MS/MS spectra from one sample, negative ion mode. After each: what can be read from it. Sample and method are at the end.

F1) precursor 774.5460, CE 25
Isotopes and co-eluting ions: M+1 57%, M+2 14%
- 241.218 30
- 253.218 74 C16H29O2-
- 255.234 36
- 267.234 460 C17H31O2-
- 281.249 116 C18H33O2-
- 285.260 80 C21H33-
- 329.250 999 C22H33O2-
- 444.288 52
- 462.301 139 C23H45NO6P-
- 464.317 43 C23H47NO6P-
- 714.547 207
- 774.547 174 precursor
Annotation: Likely the lipid PE O-40:7 (C45H78NO7P, [M-H]-). (p = 0.80). RT = 629 s

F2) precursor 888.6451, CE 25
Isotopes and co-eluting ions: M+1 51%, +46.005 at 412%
- 89.023 999
- 101.024 831 C4H5O3-
- 113.024 573
- 119.034 451 C4H7O4-
- 128.959 196
- 143.035 277 C6H7O4-
- 149.046 120 C5H9O5-
- 152.996 200
- 161.046 237 C6H9O5-
- 179.057 611 C6H11O6-
- 241.012 173
- 283.265 211 C18H35O2-
- 306.253 109
- 337.313 465 C22H41O2-
- 355.265 443 C24H35O2-
- 473.307 206 C32H41O3-
- 564.538 466 C36H70NO3-
- 708.584 126
- 726.596 260
- 801.546 193
- 828.602 198
- 888.643 958 precursor
Annotation: Ion formula probably C48H90NO13-. (p = 0.80). RT = 630 s

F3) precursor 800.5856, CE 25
- 78.998 30
- 162.947 43
- 188.945 41 CH2O9P-
- 235.243 33
- 253.221 43
- 267.234 999 C17H31O2-
- 279.233 270 C18H31O2-
- 281.249 271 C18H33O2-
- 301.948 62
- 403.281 38
- 490.330 74
- 740.563 517 C42H79NO7P- (C2H4O2 lost)
Annotation: Ion formula probably C44H83NO9P-. RT = 633 s

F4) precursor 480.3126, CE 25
- 224.071 74 C7H15NO5P-
- 242.081 42 C7H17NO6P-
- 255.234 999 C16H31O2-
- 480.313 259 precursor
Annotation: Ion C23H47NO7P-, likely [M-H]- of C23H48NO7P; structure open. (p = 0.98). RT = 634 s.
Possible structures for C23H48NO7P [M-H]- (probability): CCCCCCCCCCCCCCCC(=O)OCC(O)COP(=O)(O)OCCN(C)C, p=30%; not listed, p=70%

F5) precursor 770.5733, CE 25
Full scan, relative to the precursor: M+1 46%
- 281.250 999 C18H33O2-
- 506.328 33
- 770.574 106 precursor
Annotation: Ion C43H81NO8P-, likely [M-H]- of C43H82NO8P; structure open. Likely class: Glycerophospholipids. (p = 0.97). RT = 638 s.
Possible structures for C43H82NO8P [M-H]- (probability): PE-NMe2(18:1(11Z)/18:1(9Z)), CCCCCCC=CCCCCCCCCCC(=O)OCC(COP(=O)(O)OCCN(C)C)OC(=O)CCCCCCCC=CCCCCCCCC, p=11%; not listed, p=89%

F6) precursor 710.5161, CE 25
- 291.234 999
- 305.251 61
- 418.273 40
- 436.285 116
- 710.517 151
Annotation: No formula scored well. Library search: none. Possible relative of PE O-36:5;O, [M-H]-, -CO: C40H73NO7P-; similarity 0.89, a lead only. RT = 638 s

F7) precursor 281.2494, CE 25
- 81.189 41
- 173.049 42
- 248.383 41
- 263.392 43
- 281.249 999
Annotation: Composition C18H33O2-; not identified further. A better scan would help confirm this. RT = 639 s

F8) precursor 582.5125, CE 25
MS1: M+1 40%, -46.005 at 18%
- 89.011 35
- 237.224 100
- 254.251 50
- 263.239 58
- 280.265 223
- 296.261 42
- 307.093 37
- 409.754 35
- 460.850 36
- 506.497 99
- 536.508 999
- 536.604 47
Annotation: Composition C35H68NO5-; not identified further. RT = 641 s

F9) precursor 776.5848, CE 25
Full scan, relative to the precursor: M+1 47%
- 152.996 42 C3H6O5P-
- 241.219 57 C15H29O2-
- 253.218 202 C16H29O2-
- 255.234 144 C16H31O2-
- 267.234 999 C17H31O2-
- 281.250 449 C18H33O2-
- 282.253 199
- 283.266 83 C18H35O2-
- 284.268 58
- 329.251 34
- 355.266 44 C24H35O2-
- 356.269 83
- 357.272 44
- 466.334 69
- 716.563 607 C40H79NO7P- (C2H4O2 lost)
Annotation: A weak lead: PC O-33:1, C41H82NO7P, [M+HCOO]-. (p = 0.64). RT = 643 s

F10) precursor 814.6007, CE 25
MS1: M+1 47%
- 78.958 122
- 152.995 237 C3H6O5P-
- 253.219 31
- 277.218 31
- 279.234 114 C18H31O2-
- 281.250 187 C18H33O2-
- 283.265 34
- 305.250 999 C20H33O2-
- 309.281 299 C20H37O2-
- 337.312 72 C22H41O2-
- 417.244 60 C28H33O3-
- 445.275 192 C30H37O3-
- 448.324 31
- 463.284 76 C23H44O7P-
- 466.331 79 C23H49NO6P-
- 473.307 39
- 727.532 262 C41H76O8P- (C4H9NO lost)
- 754.579 442 C43H81NO7P- (C2H4O2 lost)
Annotation: A weak lead: PC O-36:3, C44H84NO7P, [M+HCOO]-. (p = 0.54). RT = 643 s

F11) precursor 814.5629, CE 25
- 78.958 116
- 152.995 240
- 253.218 37
- 277.218 36
- 279.234 118 C18H31O2-
- 281.250 185 C18H33O2-
- 283.266 45 C18H35O2-
- 305.250 999 C20H33O2-
- 309.281 296 C20H37O2-
- 337.313 81 C22H41O2-
- 417.243 61
- 445.275 181 C30H37O3-
- 463.285 72 C23H44O7P-
- 466.331 72 C23H49NO6P-
- 473.307 33
- 727.531 266 C41H76O8P- (CH6NNaO2 lost)
- 754.578 417
- 814.562 73 precursor
Annotation: Ion formula probably C42H82NNaO10P-. Another ion of the same compound would help confirm this. (p = 0.84) The spectrum may be mixed. RT = 643 s

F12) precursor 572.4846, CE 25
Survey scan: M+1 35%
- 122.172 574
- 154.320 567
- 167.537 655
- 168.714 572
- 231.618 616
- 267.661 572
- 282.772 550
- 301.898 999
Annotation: Ion formula probably C34H67ClNO3-. Another ion of the same compound would help confirm this. Much of the strong signal is not assigned to this ion. RT = 643 s

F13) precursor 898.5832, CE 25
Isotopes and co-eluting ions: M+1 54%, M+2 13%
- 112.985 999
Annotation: Composition C46H86NNaO12P-; not identified further. Another ion of the same compound would help confirm this. RT = 644 s

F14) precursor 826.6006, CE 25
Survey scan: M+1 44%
- 78.958 66 O3P-
- 152.995 144 C3H6O5P-
- 259.243 37
- 279.234 33
- 281.247 46
- 283.265 243 C18H35O2-
- 293.250 98 C19H33O2-
- 303.234 999 C20H31O2-
- 305.250 39
- 319.265 56 C21H35O2-
- 419.261 135 C28H35O3-
- 437.269 58 C21H42O7P-
- 480.348 102 C24H51NO6P-
- 739.531 131 C42H76O8P- (C4H9NO lost)
- 766.579 488 C44H81NO7P- (C2H4O2 lost)
Annotation: Ion formula probably C46H85NO9P-. RT = 645 s

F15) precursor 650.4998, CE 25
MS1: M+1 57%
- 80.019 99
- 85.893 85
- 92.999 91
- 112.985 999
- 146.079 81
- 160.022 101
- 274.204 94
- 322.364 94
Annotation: Ion formula probably C36H69NNaO7-. Another ion of the same compound would help confirm this. RT = 645 s

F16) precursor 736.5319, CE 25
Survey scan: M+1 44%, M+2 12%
- 259.244 72 C19H31-
- 291.234 77 C19H31O2-
- 303.234 999 C20H31O2-
- 432.291 44
- 450.301 146 C22H45NO6P-
- 736.533 184 precursor
Annotation: Ion formula probably C42H75NO7P-. RT = 646 s

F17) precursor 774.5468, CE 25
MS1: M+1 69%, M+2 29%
- 78.958 35
- 140.011 62 C2H7NO4P-
- 196.038 43 C5H11NO5P-
- 231.212 37
- 257.229 35
- 267.233 66 C17H31O2-
- 281.249 36
- 285.260 226 C21H33-
- 301.217 33
- 311.276 133 C23H35-
- 329.250 999 C22H33O2-
- 355.266 790 C24H35O2-
- 418.273 55
- 436.285 152 C21H43NO6P-
- 444.291 64
- 462.301 178 C23H45NO6P-
- 714.546 53
- 774.547 410 precursor
Annotation: Ion C45H77NO7P-, likely [M-H]- of C45H78NO7P; structure open. (p = 0.95). RT = 649 s

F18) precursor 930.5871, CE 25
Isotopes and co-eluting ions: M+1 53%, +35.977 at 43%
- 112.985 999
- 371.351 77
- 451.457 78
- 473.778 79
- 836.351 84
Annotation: Ion formula probably C52H85NO11P-. A better scan would help confirm this. Much of the strong signal is not assigned to this ion. RT = 650 s

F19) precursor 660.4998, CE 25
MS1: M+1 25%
- 227.202 144 C14H27O2-
- 241.218 999 C15H29O2-
- 255.234 243 C16H31O2-
- 418.276 36
- 436.282 73
- 660.501 199 precursor
Annotation: Ion C36H71NO7P-, likely [M-H]- of C36H72NO7P; structure open. Likely class: Glycerophospholipids. (p = 0.99). RT = 651 s

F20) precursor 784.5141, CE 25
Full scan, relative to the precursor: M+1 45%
- 255.234 377 C16H31O2-
- 281.250 999 C18H33O2-
- 452.280 50 C21H43NO7P-
- 716.527 328 C39H75NO8P- (CHNaO2 lost)
Annotation: Likely the lipid PE 34:1 (C39H76NO8P, [M-H+HCOONa]-). Another ion of the same compound would help confirm this. (p = 0.87). RT = 651 s

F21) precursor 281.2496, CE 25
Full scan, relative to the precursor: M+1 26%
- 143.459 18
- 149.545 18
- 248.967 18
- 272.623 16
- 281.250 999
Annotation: Composition C18H33O2-; not identified further. A better scan would help confirm this. RT = 653 s

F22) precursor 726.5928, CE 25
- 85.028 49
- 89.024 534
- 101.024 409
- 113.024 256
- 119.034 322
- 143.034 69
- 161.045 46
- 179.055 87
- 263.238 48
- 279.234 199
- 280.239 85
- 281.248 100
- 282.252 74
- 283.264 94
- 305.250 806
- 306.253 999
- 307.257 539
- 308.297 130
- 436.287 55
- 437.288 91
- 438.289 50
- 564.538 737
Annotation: Composition C42H80NO8-; not identified further. The spectrum may be mixed. RT = 655 s

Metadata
Source: Homo sapiens
MS platform: ABI Sciex 6600 TripleTOF
Sample: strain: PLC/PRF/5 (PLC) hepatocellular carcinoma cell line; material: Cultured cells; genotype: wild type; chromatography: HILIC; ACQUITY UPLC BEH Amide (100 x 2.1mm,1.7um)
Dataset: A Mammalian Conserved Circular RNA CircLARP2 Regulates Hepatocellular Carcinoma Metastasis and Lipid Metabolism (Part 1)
